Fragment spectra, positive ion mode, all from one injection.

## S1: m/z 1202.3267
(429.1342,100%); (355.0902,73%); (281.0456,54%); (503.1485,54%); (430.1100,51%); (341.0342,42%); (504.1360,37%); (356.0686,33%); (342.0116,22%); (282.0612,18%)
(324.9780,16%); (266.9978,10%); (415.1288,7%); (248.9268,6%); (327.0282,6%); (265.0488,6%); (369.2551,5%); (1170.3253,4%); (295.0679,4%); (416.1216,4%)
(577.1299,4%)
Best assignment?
Reads as siloxane background ion. This scan alone may not settle the call. It comes off at 68.8 min.

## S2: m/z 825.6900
(825.6895,100%) (precursor); (549.4847,54%); (95.0852,46%) (C7H11+); (547.4686,35%); (109.1007,29%) (C8H13+); (575.5001,24%); (121.1006,23%) (C9H13+); (521.4534,23%); (571.4662,21%) (C35H64NaO4+); (135.1161,20%) (C10H15+)
(97.1008,19%) (C7H13+); (123.1163,17%) (C9H15+); (569.4514,16%) (C35H62NaO4+); (597.4813,16%) (C37H66NaO4+); (237.2200,14%) (C16H29O+); (111.1162,12%) (C8H15+); (137.1318,10%) (C10H17+); (543.4348,10%) (C33H60NaO4+); (149.1317,9%) (C11H17+); (523.4694,9%)
(93.0696,8%) (C7H9+); (265.2511,7%) (C18H33O+); (211.2041,6%) (C14H27O+); (107.0852,6%) (C8H11+); (219.2095,5%) (C16H27+); (239.2355,5%) (C16H31O+); (184.0725,4%); (151.1475,3%) (C11H19+); (163.1467,3%) (C12H19+); (577.5177,3%) (C37H69O4+)
(545.4513,3%) (C33H62NaO4+); (247.2422,2%) (C18H31+); (153.1265,2%) (C10H17O+)
Identity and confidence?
Ion C51H94NaO6+, likely [M+Na]+ of C51H94O6; structure open. Likely class: Glycerolipids. It comes off at 68.8 min.

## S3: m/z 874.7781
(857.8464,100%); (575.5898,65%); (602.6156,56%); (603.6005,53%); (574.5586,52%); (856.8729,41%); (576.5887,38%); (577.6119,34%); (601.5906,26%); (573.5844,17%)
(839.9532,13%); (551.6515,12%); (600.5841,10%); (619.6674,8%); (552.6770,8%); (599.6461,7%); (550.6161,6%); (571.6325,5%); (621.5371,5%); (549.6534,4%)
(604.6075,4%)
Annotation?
The ion is C55H104NO6+. This scan alone may not settle the call. It comes off at 68.8 min.

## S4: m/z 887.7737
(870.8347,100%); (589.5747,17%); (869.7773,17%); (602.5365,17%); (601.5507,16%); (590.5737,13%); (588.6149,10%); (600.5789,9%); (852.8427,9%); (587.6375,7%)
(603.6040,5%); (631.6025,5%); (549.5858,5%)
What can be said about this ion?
Ion formula probably C55H103N2O6+. This ion alone may not settle the call. It comes off at 68.9 min.

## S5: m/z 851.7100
(597.5592,100%) (C41H73O2+); (595.5245,77%); (571.5428,74%); (569.5543,53%); (623.5583,52%); (575.5877,10%); (549.5780,9%); (573.5706,7%); (547.5341,7%); (601.5958,6%)
(834.8411,6%); (578.6003,4%)
Best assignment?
Ion C53H96NaO6+, likely [M+Na]+ of C53H96O6; structure open. Likely class: Glycerolipids. This scan alone may not settle the call. It comes off at 69.0 min.

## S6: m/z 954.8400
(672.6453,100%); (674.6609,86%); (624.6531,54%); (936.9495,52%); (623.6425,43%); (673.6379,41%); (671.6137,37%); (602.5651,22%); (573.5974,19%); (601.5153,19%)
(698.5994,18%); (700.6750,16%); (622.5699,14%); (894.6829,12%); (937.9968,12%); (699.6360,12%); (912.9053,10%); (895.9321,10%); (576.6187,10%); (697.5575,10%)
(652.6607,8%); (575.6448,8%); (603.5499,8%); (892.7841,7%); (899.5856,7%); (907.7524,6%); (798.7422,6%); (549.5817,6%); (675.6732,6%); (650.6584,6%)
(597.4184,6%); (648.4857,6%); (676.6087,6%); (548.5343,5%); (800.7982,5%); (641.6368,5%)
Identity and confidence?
Ion formula probably C61H112NO6+. This scan alone may not settle the call. It comes off at 69.0 min.

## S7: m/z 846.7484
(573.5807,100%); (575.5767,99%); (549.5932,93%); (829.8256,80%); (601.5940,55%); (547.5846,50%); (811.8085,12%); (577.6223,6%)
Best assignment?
The ion is C53H100NO6+. This scan alone may not settle the call. It comes off at 69.1 min.

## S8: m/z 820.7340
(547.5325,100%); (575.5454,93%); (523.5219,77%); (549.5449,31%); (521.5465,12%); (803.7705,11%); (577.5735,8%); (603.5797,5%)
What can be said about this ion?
Ion formula probably C51H98NO6+. This scan alone may not settle the call. It comes off at 69.1 min.

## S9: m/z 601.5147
(95.0853,100%) (C7H11+); (109.1009,65%) (C8H13+); (121.1008,49%) (C9H13+); (601.5157,43%) (precursor); (135.1163,42%) (C10H15+); (123.1164,32%) (C9H15+); (93.0697,30%) (C7H9+); (97.1009,30%) (C7H13+); (107.0853,26%) (C8H11+); (149.1319,23%) (C11H17+)
(263.2360,19%) (C18H31O+); (137.1320,15%) (C10H17+); (133.1007,14%) (C10H13+); (163.1474,14%) (C12H19+); (111.1165,13%) (C8H15+); (161.1318,12%) (C12H17+); (265.2516,12%) (C18H33O+); (147.1163,12%) (C11H15+); (119.0852,10%) (C9H11+); (175.1474,10%) (C13H19+)
(91.0540,9%) (C7H7+); (151.1475,9%) (C11H19+); (105.0695,8%) (C8H9+); (247.2411,8%) (C18H31+); (245.2253,7%) (C18H29+); (153.1268,6%) (C10H17O+); (96.0886,6%); (111.0802,5%) (C7H11O+); (545.4913,5%) (C36H65O3+ (loss of C3H4O)); (177.1630,5%) (C13H21+)
(165.1630,5%) (C12H21+); (97.0646,5%) (C6H9O+); (139.1112,4%) (C9H15O+); (189.1631,4%) (C14H21+); (99.0802,4%) (C6H11O+)
Which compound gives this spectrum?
Ion C39H69O4+, likely [M+H-H2O]+ of C39H70O5; structure open. It comes off at 69.1 min.

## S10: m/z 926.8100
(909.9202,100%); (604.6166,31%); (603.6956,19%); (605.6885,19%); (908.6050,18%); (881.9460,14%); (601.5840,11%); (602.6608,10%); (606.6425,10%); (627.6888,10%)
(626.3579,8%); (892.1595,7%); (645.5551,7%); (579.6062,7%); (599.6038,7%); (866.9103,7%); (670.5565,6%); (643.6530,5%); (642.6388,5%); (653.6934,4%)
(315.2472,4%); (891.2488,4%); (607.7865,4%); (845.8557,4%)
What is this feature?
Ion formula probably C59H108NO6+. It comes off at 69.1 min.

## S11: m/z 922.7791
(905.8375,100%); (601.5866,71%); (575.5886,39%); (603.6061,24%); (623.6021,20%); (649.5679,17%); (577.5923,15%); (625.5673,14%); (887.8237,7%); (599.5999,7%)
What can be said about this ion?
Ion formula probably C59H104NO6+. It comes off at 69.2 min.

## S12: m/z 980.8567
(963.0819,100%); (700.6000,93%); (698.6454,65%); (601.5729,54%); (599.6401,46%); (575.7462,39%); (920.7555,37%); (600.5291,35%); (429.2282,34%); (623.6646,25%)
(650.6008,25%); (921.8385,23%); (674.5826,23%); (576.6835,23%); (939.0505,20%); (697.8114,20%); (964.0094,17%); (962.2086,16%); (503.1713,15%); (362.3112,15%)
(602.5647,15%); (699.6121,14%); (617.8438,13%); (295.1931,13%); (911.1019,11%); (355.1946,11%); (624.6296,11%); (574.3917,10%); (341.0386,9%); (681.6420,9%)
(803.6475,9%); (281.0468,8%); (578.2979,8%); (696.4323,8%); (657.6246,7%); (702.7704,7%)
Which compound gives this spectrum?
Ion formula probably C63H114NO6+. It comes off at 69.2 min.

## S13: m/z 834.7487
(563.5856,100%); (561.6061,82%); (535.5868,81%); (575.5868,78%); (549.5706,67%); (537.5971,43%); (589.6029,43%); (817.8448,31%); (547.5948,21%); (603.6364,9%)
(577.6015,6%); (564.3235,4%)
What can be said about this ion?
The ion is C52H100NO6+. This scan alone may not settle the call. It comes off at 69.2 min.

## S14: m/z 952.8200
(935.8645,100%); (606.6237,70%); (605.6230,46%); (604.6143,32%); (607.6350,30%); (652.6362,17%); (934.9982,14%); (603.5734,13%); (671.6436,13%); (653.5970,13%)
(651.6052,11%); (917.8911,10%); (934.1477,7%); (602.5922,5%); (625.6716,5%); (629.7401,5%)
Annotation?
Ion formula probably C61H108NO6+. The selected precursor is its M+2 isotope peak. It comes off at 69.4 min.

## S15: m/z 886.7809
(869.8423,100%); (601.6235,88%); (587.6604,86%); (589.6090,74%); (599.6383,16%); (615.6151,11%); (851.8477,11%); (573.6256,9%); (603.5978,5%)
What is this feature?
Ion formula probably C56H104NO6+. It comes off at 69.4 min.

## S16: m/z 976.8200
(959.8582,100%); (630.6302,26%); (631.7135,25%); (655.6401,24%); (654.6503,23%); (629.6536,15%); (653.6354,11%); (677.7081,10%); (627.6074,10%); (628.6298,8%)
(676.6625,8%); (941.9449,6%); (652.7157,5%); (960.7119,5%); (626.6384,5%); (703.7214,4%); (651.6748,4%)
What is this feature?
Ion formula probably C61H111NNaO6+. This ion alone may not settle the call. It comes off at 69.5 min.

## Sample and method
Organism: Mus musculus
Instrument: LTQ Orbitrap Velos
Study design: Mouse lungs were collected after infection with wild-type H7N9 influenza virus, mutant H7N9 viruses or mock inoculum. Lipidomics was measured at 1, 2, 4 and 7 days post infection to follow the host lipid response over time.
This injection: time: 1 days; method: lipidomics LC-MS/MS positive mode, LTQ Orbitrap Velos; material: lung
Dataset: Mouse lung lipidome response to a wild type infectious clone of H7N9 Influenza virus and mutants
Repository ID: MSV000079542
